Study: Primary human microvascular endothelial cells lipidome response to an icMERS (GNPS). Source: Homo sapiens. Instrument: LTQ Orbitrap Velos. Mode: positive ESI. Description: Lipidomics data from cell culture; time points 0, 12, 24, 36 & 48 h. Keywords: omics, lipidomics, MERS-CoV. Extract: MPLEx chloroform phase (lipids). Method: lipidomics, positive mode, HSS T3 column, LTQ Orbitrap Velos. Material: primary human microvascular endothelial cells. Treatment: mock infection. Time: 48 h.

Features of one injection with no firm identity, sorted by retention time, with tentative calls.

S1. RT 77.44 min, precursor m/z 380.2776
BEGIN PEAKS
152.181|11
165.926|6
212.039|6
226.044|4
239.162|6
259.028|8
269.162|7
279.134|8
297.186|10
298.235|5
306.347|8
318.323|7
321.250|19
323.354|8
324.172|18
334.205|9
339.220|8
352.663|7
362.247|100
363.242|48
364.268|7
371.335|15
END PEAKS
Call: Best ion formula, uncertain: C22H38NO4+. This scan alone may not settle the call.

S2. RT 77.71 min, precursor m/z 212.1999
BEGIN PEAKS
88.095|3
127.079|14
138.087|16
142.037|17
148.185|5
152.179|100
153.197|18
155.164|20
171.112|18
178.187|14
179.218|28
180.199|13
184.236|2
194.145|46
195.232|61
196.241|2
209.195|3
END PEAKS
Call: Best ion formula, uncertain: C13H26NO+. Some main peaks are unassigned, so the spectrum may be mixed.

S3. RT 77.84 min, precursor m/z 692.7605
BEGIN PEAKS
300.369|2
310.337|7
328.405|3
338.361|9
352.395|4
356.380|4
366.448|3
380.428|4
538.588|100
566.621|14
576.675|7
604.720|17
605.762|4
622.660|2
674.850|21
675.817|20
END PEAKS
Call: Likely inorganic or metal-containing ion.

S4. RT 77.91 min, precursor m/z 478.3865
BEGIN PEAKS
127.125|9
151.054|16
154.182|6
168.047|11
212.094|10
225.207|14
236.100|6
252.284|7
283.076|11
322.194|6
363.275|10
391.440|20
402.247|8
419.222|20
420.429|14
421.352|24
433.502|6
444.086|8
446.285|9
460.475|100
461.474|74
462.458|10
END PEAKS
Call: Best ion formula, uncertain: C29H52NO4+. Some main peaks are unassigned, so the spectrum may be mixed.

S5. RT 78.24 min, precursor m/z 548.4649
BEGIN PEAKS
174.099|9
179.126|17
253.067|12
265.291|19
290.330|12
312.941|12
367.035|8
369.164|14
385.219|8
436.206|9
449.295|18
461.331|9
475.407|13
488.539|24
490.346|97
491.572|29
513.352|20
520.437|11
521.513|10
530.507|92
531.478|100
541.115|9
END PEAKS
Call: Best ion formula, uncertain: C34H62NO4+. This scan alone may not settle the call.

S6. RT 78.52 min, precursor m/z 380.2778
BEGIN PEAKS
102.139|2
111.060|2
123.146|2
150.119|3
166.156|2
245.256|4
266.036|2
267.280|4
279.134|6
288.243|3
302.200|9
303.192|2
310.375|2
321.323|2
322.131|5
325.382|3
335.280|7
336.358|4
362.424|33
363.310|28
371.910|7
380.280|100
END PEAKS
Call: Best ion formula, uncertain: C22H38NO4+. This scan alone may not settle the call.

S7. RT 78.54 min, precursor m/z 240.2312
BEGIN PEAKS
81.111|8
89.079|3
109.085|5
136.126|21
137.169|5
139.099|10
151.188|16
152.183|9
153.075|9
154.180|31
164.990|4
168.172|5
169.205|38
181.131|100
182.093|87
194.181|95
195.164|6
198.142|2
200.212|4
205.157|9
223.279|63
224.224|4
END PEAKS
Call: Best ion formula, uncertain: C15H30NO+. This scan alone may not settle the call. Some main peaks are unassigned, so the spectrum may be mixed.

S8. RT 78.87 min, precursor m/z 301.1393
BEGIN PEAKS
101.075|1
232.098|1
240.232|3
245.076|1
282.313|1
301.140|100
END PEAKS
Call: C16H22NaO4+; most likely C16H22O4 as [M+Na]+. No structure assigned.

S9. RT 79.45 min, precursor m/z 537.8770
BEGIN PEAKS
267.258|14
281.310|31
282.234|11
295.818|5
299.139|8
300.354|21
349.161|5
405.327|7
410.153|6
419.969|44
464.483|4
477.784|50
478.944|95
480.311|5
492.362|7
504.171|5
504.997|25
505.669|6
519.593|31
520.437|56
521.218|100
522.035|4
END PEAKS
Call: Likely inorganic or metal-containing ion. This scan alone may not settle the call.

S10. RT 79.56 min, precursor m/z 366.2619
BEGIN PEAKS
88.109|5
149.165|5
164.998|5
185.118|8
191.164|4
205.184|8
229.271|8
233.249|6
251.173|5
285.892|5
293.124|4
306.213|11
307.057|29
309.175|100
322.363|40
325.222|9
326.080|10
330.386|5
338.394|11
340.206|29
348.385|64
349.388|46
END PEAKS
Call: Best ion formula, uncertain: C21H36NO4+. This scan alone may not settle the call. Some main peaks are unassigned, so the spectrum may be mixed.

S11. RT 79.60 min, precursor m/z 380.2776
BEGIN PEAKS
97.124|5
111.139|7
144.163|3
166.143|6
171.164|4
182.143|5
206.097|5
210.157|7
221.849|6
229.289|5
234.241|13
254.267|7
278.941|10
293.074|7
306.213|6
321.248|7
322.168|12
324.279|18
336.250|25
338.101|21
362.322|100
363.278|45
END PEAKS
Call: Best ion formula, uncertain: C22H38NO4+.

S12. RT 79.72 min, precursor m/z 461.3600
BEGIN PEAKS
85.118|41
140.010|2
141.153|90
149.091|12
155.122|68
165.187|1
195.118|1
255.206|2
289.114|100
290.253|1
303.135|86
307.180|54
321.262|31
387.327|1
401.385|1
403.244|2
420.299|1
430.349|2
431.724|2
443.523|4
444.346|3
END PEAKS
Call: Best ion formula, uncertain: C29H49O4+. Another ion of the same compound would help confirm this. Some main peaks are unassigned, so the spectrum may be mixed.

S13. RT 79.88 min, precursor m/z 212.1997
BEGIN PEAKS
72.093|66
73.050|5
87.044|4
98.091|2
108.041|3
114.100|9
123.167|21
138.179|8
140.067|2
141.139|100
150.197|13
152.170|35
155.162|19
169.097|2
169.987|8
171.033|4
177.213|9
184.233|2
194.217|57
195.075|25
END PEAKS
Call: Best ion formula, uncertain: C13H26NO+.

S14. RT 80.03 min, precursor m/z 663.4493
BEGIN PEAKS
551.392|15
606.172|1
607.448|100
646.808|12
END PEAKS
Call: The ion is C42H64O4P+. This scan alone may not settle the call. Some main peaks are unassigned, so the spectrum may be mixed.

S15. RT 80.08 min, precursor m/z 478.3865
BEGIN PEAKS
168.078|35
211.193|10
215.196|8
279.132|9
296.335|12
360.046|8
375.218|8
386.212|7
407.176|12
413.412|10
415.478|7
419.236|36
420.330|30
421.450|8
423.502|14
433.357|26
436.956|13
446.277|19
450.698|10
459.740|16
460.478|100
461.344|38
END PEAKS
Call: Best ion formula, uncertain: C29H52NO4+. This scan alone may not settle the call.
